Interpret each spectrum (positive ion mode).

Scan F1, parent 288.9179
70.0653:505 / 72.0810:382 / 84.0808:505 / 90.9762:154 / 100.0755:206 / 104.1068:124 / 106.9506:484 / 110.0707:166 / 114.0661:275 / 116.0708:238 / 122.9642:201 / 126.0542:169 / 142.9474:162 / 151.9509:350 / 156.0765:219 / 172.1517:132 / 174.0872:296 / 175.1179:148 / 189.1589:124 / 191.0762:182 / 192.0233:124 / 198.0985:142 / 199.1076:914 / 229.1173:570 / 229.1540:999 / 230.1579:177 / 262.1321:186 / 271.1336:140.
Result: Likely inorganic or metal-containing ion. This scan alone may not settle the call. Retention 15 s.

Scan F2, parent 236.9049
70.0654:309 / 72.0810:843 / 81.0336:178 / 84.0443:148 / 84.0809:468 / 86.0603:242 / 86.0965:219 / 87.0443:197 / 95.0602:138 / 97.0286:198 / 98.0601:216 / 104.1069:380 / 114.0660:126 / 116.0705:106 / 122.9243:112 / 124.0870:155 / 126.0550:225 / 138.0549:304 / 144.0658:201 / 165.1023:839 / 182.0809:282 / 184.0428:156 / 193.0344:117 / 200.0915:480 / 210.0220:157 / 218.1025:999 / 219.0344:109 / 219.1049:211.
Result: Likely inorganic or metal-containing ion. This scan alone may not settle the call. Retention 15 s.

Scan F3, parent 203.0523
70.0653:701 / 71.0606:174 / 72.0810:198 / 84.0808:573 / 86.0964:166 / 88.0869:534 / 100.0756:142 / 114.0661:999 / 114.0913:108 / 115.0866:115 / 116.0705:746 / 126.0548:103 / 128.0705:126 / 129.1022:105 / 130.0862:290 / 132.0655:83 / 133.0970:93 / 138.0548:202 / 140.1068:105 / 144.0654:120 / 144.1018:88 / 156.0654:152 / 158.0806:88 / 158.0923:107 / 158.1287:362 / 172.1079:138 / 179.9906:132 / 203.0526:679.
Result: Low-mass fragments fit 71.0606 C3H7N2+. No confident formula. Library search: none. Retention 16 s.

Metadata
Sample origin: Mus musculus
Instrument: Q Exactive
Preparation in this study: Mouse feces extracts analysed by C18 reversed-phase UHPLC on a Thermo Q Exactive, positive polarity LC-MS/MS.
Medium: normal chow diet
Material: feces
Genotype: wild type
Data set: SEED - Fpr1
MassIVE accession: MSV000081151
